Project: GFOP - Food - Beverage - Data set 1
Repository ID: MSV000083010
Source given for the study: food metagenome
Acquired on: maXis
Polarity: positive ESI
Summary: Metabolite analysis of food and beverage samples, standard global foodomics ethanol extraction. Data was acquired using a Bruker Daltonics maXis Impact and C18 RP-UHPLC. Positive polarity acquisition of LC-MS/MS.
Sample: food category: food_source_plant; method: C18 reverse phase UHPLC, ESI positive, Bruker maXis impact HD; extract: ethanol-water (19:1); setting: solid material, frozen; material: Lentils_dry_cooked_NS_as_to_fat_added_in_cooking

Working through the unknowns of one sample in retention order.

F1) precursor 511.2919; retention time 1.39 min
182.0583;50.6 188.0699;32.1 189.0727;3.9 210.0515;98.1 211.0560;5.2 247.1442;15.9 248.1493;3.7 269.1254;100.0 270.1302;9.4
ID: Tentative composition C28H39N4O5+. Another ion of the same compound would help confirm this.

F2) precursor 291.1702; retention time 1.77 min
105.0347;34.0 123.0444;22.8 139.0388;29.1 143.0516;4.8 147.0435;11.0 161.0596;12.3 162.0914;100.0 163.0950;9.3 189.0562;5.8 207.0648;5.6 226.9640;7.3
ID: Peaks explained: 162.0914 C10H12NO+, 139.0388 C7H7O3+, 105.0347 C7H5O+. Tentative composition C16H23N2O3+.

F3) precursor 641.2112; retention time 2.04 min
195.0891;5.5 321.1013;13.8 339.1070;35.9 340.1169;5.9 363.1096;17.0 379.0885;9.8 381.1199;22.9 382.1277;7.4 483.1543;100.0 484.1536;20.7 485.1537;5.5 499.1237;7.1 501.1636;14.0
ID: Ranked ion formulas (unconfirmed): C33H34N2NaO10+ (score 0.24, explains 100%).

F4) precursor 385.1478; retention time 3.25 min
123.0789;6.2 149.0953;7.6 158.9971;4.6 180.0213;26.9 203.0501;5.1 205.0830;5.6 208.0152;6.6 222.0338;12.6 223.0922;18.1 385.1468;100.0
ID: No annotation.

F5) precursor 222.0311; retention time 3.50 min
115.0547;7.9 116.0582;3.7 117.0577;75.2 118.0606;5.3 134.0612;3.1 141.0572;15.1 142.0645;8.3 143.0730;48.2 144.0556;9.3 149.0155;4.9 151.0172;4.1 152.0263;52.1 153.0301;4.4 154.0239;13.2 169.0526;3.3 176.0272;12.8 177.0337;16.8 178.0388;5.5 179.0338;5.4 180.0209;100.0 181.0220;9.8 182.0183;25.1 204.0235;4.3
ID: Neutral losses: C2H2O to 180.0209, CH2O2 to 176.0272. Tentative composition C11H9ClNO2+. This spectrum alone may not be enough to confirm it.

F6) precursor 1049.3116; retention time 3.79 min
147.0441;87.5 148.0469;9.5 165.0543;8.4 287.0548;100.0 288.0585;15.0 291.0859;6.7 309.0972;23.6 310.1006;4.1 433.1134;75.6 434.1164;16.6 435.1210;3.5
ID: Peaks explained: 433.1134 C21H21O10+, 309.0972 C15H17O7+, 147.0441 C9H7O2+. Ion formula C48H57O26+; adduct and structure open. Class: Flavonoids.

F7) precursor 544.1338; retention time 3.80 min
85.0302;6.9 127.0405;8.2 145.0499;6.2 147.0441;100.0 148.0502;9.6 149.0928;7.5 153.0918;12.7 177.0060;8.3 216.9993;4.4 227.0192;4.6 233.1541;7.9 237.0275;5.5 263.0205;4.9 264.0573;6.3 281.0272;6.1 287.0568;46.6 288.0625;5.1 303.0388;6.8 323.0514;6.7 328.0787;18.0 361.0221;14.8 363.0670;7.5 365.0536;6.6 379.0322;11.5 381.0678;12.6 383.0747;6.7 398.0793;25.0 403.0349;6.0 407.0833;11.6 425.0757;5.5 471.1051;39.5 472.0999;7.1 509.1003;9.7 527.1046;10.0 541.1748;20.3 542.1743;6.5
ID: By mass alone: 149.0928 C5H13N2O3+. Ranked ion formulas (unconfirmed): C17H24F2N5O13+ (score 0.56, explains 87%); C14H25F3N5O14+ (score 0.44, explains 90%). Top candidate: [M+H]+ of C17H23F2N5O13.

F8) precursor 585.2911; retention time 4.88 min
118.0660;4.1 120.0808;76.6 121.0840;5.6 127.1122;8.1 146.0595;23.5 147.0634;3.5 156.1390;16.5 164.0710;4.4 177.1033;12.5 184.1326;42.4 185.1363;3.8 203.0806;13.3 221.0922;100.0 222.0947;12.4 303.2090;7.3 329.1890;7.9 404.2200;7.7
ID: By mass alone: 156.1390 C9H18NO+, 127.1122 C8H15O+, 120.0808 C8H10N+.

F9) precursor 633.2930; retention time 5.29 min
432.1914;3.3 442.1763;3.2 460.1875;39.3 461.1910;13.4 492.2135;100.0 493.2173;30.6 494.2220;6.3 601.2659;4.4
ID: Ion C34H41N4O8+, likely [M+H]+ of C34H40N4O8; structure open. This scan alone may not settle the call.
Structure candidates for C34H40N4O8 [M+H]+, most likely first: C=CC1=C(C)C(Cc2[nH]c(C3c4[nH]c(CC5NC(=O)C(C)=C5CCO)c(C)c4C(=O)C3C(=O)OC)c(CCC(=O)O)c2C)NC1=O, p=0.31; something else, p=0.69

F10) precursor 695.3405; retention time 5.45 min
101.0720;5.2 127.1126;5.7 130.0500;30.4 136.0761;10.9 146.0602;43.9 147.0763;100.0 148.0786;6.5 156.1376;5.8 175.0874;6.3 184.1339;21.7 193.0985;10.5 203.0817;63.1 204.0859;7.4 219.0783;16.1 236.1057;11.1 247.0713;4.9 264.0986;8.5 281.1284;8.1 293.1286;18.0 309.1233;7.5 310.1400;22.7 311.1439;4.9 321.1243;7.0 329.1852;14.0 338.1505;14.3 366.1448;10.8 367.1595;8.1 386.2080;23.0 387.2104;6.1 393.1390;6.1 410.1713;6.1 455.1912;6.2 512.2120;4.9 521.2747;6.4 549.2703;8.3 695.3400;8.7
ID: By mass alone: 147.0763 C5H11N2O3+, 130.0500 C5H8NO3+, 127.1126 C8H15O+, 101.0720 C4H9N2O+.

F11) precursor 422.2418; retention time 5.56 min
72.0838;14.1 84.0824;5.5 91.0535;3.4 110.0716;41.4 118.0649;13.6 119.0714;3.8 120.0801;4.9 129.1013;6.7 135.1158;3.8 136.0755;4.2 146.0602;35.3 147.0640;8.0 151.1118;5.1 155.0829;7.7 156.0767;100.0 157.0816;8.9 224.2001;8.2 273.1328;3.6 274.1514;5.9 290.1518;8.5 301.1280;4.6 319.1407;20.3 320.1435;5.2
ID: By mass alone: 156.0767 C6H10N3O2+, 118.0649 C8H8N+, 110.0716 C5H8N3+.

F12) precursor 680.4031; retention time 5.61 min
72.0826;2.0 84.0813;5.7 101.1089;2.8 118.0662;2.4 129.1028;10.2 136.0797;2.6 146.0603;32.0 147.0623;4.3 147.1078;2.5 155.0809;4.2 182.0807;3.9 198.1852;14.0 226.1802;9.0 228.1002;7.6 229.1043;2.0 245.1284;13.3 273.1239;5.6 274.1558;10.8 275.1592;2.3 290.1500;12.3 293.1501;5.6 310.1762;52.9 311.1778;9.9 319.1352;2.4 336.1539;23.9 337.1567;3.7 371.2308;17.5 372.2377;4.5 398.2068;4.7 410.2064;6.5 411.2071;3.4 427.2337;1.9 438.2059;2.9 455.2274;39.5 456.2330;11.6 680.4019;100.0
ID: By mass alone: 129.1028 C6H13N2O+, 84.0813 C5H10N+.

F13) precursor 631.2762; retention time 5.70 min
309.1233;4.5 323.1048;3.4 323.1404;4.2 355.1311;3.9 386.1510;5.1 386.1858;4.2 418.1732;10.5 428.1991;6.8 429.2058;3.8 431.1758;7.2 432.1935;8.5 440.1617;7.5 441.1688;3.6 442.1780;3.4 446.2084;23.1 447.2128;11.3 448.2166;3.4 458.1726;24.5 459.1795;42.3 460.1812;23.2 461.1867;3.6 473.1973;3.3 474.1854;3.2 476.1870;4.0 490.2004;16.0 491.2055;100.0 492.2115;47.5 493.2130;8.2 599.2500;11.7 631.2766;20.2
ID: Unknown.

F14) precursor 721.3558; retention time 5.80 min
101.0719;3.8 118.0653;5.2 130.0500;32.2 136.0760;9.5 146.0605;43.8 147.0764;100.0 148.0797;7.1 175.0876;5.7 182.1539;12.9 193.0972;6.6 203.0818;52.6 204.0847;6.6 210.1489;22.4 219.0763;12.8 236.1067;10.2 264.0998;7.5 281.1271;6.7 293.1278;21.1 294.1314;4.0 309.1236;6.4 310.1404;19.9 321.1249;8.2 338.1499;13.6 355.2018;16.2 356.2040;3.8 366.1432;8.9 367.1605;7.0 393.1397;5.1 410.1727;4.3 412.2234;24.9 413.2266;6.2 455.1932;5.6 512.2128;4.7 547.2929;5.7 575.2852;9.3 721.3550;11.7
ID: By mass alone: 147.0764 C5H11N2O3+, 130.0500 C5H8NO3+, 118.0653 C8H8N+.

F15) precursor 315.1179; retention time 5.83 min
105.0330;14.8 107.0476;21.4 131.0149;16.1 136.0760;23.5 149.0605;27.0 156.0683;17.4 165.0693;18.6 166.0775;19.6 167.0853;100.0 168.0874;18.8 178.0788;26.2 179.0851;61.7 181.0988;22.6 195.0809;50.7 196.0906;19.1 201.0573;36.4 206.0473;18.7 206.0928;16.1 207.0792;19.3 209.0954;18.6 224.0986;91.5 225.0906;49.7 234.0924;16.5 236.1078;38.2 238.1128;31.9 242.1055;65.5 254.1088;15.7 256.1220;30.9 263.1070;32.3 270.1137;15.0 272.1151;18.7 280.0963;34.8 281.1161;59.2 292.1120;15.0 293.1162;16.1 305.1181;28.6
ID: Likely calcium adduct ion: CaC13H25NO3S+.

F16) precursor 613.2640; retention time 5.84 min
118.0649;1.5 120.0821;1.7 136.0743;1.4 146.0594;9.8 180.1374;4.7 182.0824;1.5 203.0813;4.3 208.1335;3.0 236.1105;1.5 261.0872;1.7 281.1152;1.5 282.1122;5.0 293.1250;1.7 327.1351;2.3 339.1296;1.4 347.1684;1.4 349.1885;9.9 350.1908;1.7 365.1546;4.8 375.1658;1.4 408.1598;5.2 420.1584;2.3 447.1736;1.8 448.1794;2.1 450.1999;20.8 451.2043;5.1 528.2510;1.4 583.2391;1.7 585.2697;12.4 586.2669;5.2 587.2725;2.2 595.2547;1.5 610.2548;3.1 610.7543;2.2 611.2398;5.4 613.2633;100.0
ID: Neutral losses: CO to 585.2697. By mass alone: 118.0649 C8H8N+.
